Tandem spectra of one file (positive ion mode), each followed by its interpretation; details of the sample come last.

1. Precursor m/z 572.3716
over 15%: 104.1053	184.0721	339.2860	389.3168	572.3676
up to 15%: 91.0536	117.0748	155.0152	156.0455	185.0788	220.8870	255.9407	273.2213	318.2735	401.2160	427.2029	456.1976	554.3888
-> Likely formula C30H54NO7P ([M+H]+, ion C30H55NO7P+). This scan alone may not settle the call. Estimated probability 0.72. RT = 420 s.
Assigned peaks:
m/z 572.3676 C30H55NO7P+ precursor
m/z 389.3168 C22H46O3P+ (C8H9NO4 lost)
m/z 273.2213 C19H29O+
m/z 91.0536 C7H7+
Candidates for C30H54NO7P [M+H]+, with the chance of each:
CCCCCCCCCCCCCCc1ccc(OCC(COP(=O)([O-])OCC[N+](C)(C)C)OC(C)=O)cc1 0.08
something else 0.92

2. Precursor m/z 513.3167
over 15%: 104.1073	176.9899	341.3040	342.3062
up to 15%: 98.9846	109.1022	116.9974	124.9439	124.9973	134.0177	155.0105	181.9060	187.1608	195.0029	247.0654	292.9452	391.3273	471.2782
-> Likely the lipid LPG 18:0 (C24H49O9P, [M+H]+). RT = 462 s

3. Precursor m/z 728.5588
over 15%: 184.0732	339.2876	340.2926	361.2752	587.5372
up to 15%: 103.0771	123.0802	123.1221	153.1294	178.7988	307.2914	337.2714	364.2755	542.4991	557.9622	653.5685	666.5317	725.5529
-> Best ion formula, uncertain: C41H79NO7P+. Estimated probability 0.57. RT = 582 s.
Assigned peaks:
m/z 587.5372 C39H71O3+ (C2H8NO4P lost)
m/z 361.2752 C23H37O3+
m/z 339.2876 C21H39O3+
m/z 337.2714 C21H37O3+
m/z 123.0802 C8H11O+

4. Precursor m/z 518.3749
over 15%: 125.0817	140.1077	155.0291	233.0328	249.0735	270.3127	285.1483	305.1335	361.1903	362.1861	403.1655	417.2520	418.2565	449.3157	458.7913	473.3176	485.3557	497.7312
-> Mass differences fit C2H7N to 473.3176. Low-mass fragments fit 140.1077 C8H14NO+, 125.0817 C5H9N4+. RT = 585 s

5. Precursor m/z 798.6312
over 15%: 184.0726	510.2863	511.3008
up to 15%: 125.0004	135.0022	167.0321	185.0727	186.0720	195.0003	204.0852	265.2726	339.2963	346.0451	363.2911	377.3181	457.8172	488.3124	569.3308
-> Best ion formula, uncertain: C46H89NO7P+. This scan alone may not settle the call. Estimated probability 0.71. RT = 456 s.
Assigned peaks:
m/z 488.3124 C25H47NO6P+
m/z 363.2911 C23H39O3+
m/z 125.0004 C2H6O4P+

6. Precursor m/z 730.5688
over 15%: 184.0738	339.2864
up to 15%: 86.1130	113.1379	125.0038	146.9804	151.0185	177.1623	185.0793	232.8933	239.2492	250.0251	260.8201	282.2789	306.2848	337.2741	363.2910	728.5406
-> Best ion formula, uncertain: C41H81NO7P+. This scan alone may not settle the call. Estimated probability 0.64. RT = 477 s.
Assigned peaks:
m/z 363.2910 C23H39O3+
m/z 337.2741 C21H37O3+
m/z 282.2789 C18H36NO+

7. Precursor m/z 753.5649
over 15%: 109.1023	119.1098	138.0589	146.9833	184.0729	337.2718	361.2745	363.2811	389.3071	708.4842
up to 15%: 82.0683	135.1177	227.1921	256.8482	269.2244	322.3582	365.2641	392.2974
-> Low-mass fragments fit 135.1177 C10H15+, 109.1023 C8H13+. RT = 494 s

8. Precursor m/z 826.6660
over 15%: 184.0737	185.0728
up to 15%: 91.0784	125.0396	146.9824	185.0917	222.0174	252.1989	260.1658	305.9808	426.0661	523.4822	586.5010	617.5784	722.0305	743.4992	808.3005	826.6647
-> Tentatively the lipid PC O-40:3 (C48H92NO7P, [M+H]+). Estimated probability 0.57. RT = 556 s.
Assigned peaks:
m/z 826.6647 C48H93NO7P+ precursor
m/z 260.1658 C16H22NO2+

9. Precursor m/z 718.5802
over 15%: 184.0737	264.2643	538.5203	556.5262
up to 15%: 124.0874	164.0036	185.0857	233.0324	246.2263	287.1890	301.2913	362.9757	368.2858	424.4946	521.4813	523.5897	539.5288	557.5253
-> Mass differences fit C6H10O5 to 556.5262, C6H12O6 to 538.5203. RT = 624 s

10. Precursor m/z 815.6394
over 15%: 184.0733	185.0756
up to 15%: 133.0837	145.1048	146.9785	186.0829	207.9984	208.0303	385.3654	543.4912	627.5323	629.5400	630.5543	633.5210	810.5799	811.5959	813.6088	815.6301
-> Tentatively the lipid SM 44:6;O2 (C49H89N2O6P, [M+H-H2O]+). Estimated probability 0.57. RT = 589 s.
Assigned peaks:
m/z 630.5543 C37H77NO4P+ (C12H11NO lost)

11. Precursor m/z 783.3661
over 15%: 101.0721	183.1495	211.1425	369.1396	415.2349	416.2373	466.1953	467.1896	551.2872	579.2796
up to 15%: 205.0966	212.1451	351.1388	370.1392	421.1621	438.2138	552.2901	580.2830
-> Unassigned. RT = 247 s

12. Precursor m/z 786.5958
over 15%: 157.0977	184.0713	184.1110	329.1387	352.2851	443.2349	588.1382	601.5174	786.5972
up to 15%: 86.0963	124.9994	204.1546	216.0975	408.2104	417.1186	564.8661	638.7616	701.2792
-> Best ion formula, uncertain: C44H85NO8P+. RT = 402 s

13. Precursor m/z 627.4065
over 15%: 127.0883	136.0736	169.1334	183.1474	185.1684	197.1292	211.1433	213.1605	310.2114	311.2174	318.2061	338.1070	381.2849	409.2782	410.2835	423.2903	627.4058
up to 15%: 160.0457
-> Likely formula C30H54N6O8 ([M+H]+, ion C30H55N6O8+). This scan alone may not settle the call. Estimated probability 0.87. RT = 221 s.
Assigned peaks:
m/z 627.4058 C30H55N6O8+ precursor
m/z 410.2835 C18H40N3O7+
m/z 338.1070 C13H16N5O6+
m/z 318.2061 C19H28NO3+
m/z 310.2114 C16H28N3O3+
m/z 213.1605 C11H21N2O2+
m/z 211.1433 C11H19N2O2+
m/z 197.1292 C10H17N2O2+
m/z 169.1334 C9H17N2O+

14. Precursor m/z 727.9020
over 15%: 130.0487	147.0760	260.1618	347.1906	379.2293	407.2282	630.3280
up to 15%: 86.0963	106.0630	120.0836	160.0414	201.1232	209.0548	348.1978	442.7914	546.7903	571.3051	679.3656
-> Low-mass fragments fit 147.0760 C5H11N2O3+, 86.0963 C5H12N+. RT = 270 s

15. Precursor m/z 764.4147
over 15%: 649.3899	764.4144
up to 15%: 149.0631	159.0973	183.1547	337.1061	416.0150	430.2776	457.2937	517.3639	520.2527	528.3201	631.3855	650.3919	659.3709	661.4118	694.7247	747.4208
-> Likely formula C34H59N7O11 ([M+Na]+, ion C34H59N7NaO11+). This ion alone may not settle the call. Estimated probability 0.88. RT = 228 s

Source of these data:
Species: Homo sapiens
Mass spectrometer: maXis
Preparation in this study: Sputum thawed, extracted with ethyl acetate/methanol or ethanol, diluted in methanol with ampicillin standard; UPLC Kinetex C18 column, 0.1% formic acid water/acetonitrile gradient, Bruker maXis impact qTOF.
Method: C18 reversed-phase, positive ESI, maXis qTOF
Material: sputum
Study: Cross Sectional CF Sputum Samples
Keywords: cystic fibrosis, sputum
Accession: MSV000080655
